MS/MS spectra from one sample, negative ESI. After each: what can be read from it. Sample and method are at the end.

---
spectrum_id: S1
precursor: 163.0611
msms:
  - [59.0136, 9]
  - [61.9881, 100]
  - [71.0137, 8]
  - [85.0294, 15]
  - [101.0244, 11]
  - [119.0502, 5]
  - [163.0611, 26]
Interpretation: The ion is C6H11O5-. Some main peaks are unassigned, so the spectrum may be mixed.

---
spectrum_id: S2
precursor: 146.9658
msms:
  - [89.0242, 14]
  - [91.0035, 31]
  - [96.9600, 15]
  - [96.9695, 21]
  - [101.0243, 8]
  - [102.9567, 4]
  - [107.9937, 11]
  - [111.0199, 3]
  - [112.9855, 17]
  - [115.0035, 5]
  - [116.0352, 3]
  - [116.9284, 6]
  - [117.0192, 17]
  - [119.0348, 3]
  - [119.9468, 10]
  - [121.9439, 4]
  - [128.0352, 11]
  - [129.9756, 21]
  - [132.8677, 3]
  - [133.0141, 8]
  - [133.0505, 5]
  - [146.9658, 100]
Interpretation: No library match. No formula scored well.

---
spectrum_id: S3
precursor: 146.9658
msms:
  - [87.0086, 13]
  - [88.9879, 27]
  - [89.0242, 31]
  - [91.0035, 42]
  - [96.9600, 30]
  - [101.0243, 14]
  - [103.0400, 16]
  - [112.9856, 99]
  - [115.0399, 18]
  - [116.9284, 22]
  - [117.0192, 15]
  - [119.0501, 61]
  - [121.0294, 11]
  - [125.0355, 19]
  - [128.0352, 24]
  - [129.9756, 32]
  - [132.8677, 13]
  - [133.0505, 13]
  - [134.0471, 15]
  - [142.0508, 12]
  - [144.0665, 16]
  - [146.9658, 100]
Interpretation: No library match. No formula scored well.

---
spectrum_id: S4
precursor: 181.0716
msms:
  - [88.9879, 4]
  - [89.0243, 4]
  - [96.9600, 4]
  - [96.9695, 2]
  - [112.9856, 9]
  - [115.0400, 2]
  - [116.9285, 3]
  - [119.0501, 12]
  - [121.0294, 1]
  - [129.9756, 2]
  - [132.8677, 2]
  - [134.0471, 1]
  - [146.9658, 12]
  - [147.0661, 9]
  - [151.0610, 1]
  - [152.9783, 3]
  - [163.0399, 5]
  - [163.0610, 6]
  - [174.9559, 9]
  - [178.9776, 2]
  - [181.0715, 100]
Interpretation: C6H13O6-; most likely C6H14O6 as [M-H]-. No structure assigned.

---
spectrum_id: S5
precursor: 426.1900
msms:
  - [125.0974, 84, "C8H13O-"]
  - [201.1135, 87, "C10H17O4-"]
  - [367.1162, 10, "C14H24O9P-"]
  - [426.1904, 100, "C17H33NO9P- precursor"]
Interpretation: A weak lead: LPC 9:1;O2, C17H34NO9P, [M-H]-.

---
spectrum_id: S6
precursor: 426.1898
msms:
  - [97.0660, 19, "C6H9O-"]
  - [125.0973, 100, "C8H13O-"]
  - [201.1134, 81, "C10H17O4-"]
  - [426.1904, 25, "C17H33NO9P- precursor"]
Interpretation: A weak lead: LPC 9:1;O2, C17H34NO9P, [M-H]-.

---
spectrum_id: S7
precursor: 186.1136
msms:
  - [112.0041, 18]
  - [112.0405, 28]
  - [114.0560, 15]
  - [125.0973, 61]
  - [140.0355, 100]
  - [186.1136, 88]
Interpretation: Best ion formula, uncertain: C9H16NO3-.

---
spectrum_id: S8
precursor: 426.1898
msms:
  - [78.9589, 8, "O3P-"]
  - [97.0658, 3, "C6H9O-"]
  - [122.9852, 6, "C2H4O4P-"]
  - [125.0972, 72, "C8H13O-"]
  - [152.9957, 4, "C3H6O5P-"]
  - [169.0869, 4, "C9H13O3-"]
  - [187.0976, 3, "C9H15O4-"]
  - [201.1131, 61, "C10H17O4-"]
  - [224.0691, 10, "C7H15NO5P-"]
  - [367.1167, 8, "C14H24O9P-"]
  - [426.1900, 100, "C17H33NO9P- precursor"]
Interpretation: A weak lead: LPC 9:1;O2, C17H34NO9P, [M-H]-.

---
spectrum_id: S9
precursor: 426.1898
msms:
  - [192.0666, 51, "C10H10NO3-"]
  - [193.0698, 5]
  - [195.0661, 5, "C10H11O4-"]
  - [426.1899, 100, "C17H33NO9P- precursor"]
Interpretation: A weak lead: LPC 9:1;O2, C17H34NO9P, [M-H]-. This scan alone may not settle the call.

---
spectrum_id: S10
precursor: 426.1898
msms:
  - [78.9589, 6, "O3P-"]
  - [97.0659, 3, "C6H9O-"]
  - [122.9853, 5, "C2H4O4P-"]
  - [125.0972, 62, "C8H13O-"]
  - [152.9957, 3, "C3H6O5P-"]
  - [169.0869, 3, "C9H13O3-"]
  - [201.1131, 55, "C10H17O4-"]
  - [224.0691, 7, "C7H15NO5P-"]
  - [242.0802, 3, "C7H17NO6P-"]
  - [367.1165, 8, "C14H24O9P-"]
  - [426.1899, 100, "C17H33NO9P- precursor"]
Interpretation: A weak lead: LPC 9:1;O2, C17H34NO9P, [M-H]-.

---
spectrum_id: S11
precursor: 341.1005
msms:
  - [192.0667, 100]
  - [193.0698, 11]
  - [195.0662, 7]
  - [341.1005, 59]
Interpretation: The ion is C12H22O9P-. This scan alone may not settle the call. Some main peaks are unassigned, so the spectrum may be mixed.

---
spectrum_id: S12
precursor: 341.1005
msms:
  - [78.9589, 100, "O3P-"]
  - [96.9696, 5, "H2O4P-"]
  - [152.9959, 41, "C3H6O5P-"]
  - [341.1007, 20, "C12H22O9P- precursor"]
Interpretation: A weak lead: LPA 9:1;O2, C12H23O9P, [M-H]-.

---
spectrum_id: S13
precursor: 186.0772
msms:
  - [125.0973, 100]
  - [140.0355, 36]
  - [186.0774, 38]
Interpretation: Best ion formula, uncertain: C8H12NO4-.

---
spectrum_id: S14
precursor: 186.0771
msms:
  - [112.0404, 25, "C5H6NO2-"]
  - [125.0972, 33]
  - [140.0354, 80, "C6H6NO3-"]
  - [186.0774, 100, "C8H12NO4- precursor"]
Interpretation: Best ion formula, uncertain: C8H12NO4-.

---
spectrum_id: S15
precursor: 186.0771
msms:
  - [112.0404, 24, "C5H6NO2-"]
  - [125.0971, 45]
  - [140.0352, 82, "C6H6NO3-"]
  - [186.0771, 100, "C8H12NO4- precursor"]
Interpretation: Best ion formula, uncertain: C8H12NO4-.

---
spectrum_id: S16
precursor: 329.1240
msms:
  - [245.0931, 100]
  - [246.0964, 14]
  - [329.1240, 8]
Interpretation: The ion is C15H21O8-. This scan alone may not settle the call. Some main peaks are unassigned, so the spectrum may be mixed.

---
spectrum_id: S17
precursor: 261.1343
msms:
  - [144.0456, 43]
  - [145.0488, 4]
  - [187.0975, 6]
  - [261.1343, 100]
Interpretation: Best ion formula, uncertain: C12H21O6-.

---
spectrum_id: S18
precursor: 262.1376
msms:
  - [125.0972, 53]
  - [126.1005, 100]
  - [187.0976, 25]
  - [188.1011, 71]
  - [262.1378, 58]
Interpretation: The ion is C12H21O6-. What was isolated is the M+1 isotope of that ion.

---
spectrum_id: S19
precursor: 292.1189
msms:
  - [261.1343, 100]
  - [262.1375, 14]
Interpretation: The ion is C15H18NO5-. This scan alone may not settle the call. Some main peaks are unassigned, so the spectrum may be mixed.

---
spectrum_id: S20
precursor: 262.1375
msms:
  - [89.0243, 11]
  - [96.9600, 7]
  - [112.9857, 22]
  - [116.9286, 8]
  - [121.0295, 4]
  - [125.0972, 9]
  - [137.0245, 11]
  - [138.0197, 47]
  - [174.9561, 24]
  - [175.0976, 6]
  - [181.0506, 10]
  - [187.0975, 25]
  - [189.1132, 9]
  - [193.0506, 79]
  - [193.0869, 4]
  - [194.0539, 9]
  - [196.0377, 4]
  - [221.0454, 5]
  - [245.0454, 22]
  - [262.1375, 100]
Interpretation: The ion is C12H21O6-. What was isolated is the M+1 isotope of that ion.

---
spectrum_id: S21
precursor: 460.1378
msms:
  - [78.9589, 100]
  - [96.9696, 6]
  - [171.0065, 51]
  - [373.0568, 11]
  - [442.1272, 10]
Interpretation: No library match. Tentative formulas, best first: C19H27NO10P- (score 0.82, explains 100%). Top candidate: [M-H]- of C19H28NO10P. Under C19H27NO10P-: peaks explained: 442.1272 C19H25NO9P-, 171.0065 C3H8O6P-, 96.9696 H2O4P-, 78.9589 O3P-. Precursor loses H2O to 442.1272.

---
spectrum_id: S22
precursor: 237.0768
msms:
  - [123.0453, 20, "C7H7O2-"]
  - [198.0170, 6]
  - [219.0664, 21, "C12H11O4-"]
  - [237.0770, 100, "C12H13O5- precursor"]
Interpretation: C12H13O5-; most likely C12H14O5 as [M-H]-. No structure assigned.
